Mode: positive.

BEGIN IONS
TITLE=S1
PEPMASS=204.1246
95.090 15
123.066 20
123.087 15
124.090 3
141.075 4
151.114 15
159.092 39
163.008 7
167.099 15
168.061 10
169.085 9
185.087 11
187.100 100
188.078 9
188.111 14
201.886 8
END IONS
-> Ion formula probably C9H18NO4+. A better scan would help confirm this. tR 2.4 min.

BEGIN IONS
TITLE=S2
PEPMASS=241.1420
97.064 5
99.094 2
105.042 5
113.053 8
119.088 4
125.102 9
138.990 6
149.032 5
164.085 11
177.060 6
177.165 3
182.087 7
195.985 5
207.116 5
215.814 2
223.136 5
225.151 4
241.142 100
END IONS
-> Ion formula probably C13H21O4+. Another ion of the same compound would help confirm this. tR 2.4 min.

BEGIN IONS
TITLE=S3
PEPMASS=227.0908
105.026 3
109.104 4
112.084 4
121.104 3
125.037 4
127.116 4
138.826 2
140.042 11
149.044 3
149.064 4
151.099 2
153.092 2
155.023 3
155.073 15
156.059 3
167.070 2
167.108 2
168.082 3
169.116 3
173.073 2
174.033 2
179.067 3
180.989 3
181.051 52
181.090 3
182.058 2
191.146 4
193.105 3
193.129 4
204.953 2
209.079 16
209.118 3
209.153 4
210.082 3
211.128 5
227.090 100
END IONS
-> Ion formula probably C11H15O5+. tR 2.4 min.
Possible structures for C11H14O5 [M+H]+ (probability): 19% COc1cc(C(=O)CCO)cc(OC)c1O | 5% 3-hydroxy-1-(2-hydroxy-4,5-dimethoxyphenyl)propan-1-one, COc1cc(O)c(C(=O)CCO)cc1OC | 76% something else
Annotated peaks: 227.090 C11H15O5+ precursor | 209.079 C11H13O4+ loss of H2O | 181.051 C9H9O4+ loss of C2H6O | 153.092 C9H13O2+ loss of C2H2O3 | 149.044 C5H9O5+ loss of C6H6

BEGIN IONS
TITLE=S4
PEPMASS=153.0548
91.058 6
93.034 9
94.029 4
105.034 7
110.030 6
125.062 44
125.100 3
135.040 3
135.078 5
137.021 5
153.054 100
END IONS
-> C8H9O3+; most likely C8H8O3 as [M+H]+. No structure assigned. tR 2.4 min.

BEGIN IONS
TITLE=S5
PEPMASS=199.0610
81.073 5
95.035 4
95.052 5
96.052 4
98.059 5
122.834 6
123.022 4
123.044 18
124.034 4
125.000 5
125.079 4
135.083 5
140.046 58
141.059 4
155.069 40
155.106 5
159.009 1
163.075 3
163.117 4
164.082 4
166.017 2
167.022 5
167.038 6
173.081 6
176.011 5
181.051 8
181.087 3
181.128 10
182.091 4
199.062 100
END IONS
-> Tentatively Syringic acid, COc1cc(C(=O)O)cc(OC)c1O (C9H10O5, [M+H]+). Likely class: Benzene and substituted derivatives. tR 2.3 min.
Possible structures for C9H10O5 [M+H]+ (probability): 56% Syringic acid, COc1cc(C(=O)O)cc(OC)c1O | 19% 3-Hydroxy-4,5-dimethoxybenzoic acid, COc1cc(C(=O)O)cc(O)c1OC | 25% something else
Annotated peaks: 199.062 C9H11O5+ precursor | 181.051 C9H9O4+ loss of H2O | 155.069 C8H11O3+ loss of CO2 | 123.044 C7H7O2+ loss of C2H4O3 | 95.035 C2H7O4+

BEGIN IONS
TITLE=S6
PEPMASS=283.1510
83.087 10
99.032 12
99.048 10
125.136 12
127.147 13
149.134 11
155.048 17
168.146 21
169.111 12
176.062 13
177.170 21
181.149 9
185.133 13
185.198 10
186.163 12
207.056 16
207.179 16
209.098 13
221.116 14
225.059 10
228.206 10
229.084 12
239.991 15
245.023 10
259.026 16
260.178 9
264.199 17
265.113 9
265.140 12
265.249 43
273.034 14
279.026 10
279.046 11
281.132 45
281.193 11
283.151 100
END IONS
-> Ion formula probably C15H23O5+. A better scan would help confirm this. tR 2.3 min.

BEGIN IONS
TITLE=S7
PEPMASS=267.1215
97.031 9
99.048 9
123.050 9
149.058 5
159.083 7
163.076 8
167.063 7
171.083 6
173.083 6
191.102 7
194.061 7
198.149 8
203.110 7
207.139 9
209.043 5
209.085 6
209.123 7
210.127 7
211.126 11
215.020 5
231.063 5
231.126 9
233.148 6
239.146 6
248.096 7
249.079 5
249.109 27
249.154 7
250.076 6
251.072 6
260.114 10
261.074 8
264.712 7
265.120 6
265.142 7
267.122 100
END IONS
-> Ion formula probably C14H19O5+. A better scan would help confirm this. tR 2.4 min.

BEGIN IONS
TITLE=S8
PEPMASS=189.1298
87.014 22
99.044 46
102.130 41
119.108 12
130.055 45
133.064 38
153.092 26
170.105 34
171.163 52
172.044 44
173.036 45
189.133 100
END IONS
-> Neutral losses: C3H9N to 130.055. Formula: undetermined. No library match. tR 2.4 min.

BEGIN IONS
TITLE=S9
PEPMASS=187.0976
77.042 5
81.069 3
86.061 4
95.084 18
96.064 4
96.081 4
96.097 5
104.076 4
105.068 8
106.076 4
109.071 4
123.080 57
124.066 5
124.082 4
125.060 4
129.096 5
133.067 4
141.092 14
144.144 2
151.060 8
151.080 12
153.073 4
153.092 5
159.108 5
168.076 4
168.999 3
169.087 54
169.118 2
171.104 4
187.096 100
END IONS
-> C9H15O4+; most likely C9H14O4 as [M+H]+. No structure assigned. A better scan would help confirm this. tR 2.4 min.
Annotated peaks: 187.096 C9H15O4+ precursor | 169.087 C9H13O3+ loss of H2O | 141.092 C8H13O2+ loss of CH2O2 | 125.060 C7H9O2+ loss of C2H6O2 | 123.080 C8H11O+ loss of CH2O2 + H2O | 95.084 C7H11+ loss of C2H4O4 | 81.069 C6H9+

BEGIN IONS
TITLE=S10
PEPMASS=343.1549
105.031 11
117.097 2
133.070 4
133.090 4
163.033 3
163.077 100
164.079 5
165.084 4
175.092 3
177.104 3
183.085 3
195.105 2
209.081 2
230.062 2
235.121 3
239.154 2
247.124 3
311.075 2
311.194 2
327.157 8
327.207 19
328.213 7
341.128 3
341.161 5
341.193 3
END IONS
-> Tentatively Di(propylene glycol) dibenzoate, CC(COCC(C)OC(=O)c1ccccc1)OC(=O)c1ccccc1 (C20H22O5, [M+H]+). tR 2.3 min.
Possible structures for C20H22O5 [M+H]+ (probability): 54% Di(propylene glycol) dibenzoate, CC(COCC(C)OC(=O)c1ccccc1)OC(=O)c1ccccc1 | 5% 2-(2-benzoyloxypropoxy)propyl benzoate, CC(COC(=O)c1ccccc1)OCC(C)OC(=O)c1ccccc1 | 41% something else
Annotated peaks: 163.077 C10H11O2+

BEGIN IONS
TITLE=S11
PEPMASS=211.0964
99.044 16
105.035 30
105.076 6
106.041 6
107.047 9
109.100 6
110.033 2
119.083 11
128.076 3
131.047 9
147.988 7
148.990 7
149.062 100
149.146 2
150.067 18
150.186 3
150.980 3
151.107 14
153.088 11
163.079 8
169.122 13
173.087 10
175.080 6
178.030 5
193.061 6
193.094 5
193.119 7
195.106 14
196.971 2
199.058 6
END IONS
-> The ion is C11H15O4+. A better scan would help confirm this. tR 2.4 min.

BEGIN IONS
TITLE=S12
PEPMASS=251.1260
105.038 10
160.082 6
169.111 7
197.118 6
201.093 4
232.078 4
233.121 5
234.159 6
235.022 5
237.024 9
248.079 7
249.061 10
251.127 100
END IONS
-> Ion formula probably C12H20NaO4+. Another ion of the same compound would help confirm this. tR 2.4 min.

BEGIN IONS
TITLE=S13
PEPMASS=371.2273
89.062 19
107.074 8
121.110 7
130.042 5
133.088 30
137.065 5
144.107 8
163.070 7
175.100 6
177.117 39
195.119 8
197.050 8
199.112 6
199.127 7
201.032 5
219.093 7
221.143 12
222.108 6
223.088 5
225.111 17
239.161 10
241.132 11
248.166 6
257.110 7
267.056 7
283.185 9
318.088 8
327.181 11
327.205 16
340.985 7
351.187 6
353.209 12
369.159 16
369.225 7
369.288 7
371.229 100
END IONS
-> Ion formula probably C16H35O9+. Some main peaks are unassigned, so the spectrum may be mixed. tR 2.4 min.

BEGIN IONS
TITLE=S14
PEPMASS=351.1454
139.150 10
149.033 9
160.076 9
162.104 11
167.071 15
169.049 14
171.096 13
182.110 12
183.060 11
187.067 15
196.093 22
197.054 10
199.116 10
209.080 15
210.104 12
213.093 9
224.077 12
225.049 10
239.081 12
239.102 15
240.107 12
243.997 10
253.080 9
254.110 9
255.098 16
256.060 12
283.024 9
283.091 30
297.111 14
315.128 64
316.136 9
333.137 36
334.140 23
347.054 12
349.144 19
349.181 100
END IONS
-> Neutral losses: H2O to 333.137. Small ions: 139.150 C10H19+. Formula: undetermined. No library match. tR 2.4 min.

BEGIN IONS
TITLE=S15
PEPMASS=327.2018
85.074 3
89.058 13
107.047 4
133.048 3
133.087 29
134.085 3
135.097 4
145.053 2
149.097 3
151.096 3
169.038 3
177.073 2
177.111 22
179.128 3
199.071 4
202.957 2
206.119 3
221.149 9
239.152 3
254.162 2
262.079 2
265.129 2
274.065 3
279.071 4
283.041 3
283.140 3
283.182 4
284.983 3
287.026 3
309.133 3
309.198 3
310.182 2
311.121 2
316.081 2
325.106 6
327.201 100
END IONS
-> Tentatively heptaethylene glycol, OCCOCCOCCOCCOCCOCCOCCO (C14H30O8, [M+H]+). tR 2.3 min.
Possible structures for C14H30O8 [M+H]+ (probability): 62% heptaethylene glycol, OCCOCCOCCOCCOCCOCCOCCO | 38% something else
Annotated peaks: 327.201 C14H31O8+ precursor | 283.140 C11H23O8+ loss of C3H8 | 265.129 C11H21O7+ loss of C3H10O | 179.128 C8H19O4+ | 177.111 C8H17O4+ | 151.096 C6H15O4+ | 149.097 C10H13O+ | 133.087 C6H13O3+ | 133.048 C5H9O4+ | 89.058 C4H9O2+

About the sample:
Organism: Homo sapiens
MS platform: maXis
Preparation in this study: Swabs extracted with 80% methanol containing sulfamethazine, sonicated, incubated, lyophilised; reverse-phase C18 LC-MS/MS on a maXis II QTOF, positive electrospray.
This injection: treatment: decomposition of donor body outdoors; clinical group: deceased; method: reverse phase C18, positive ESI, maXis II; extract: 80% methanol; material: skin swab
Data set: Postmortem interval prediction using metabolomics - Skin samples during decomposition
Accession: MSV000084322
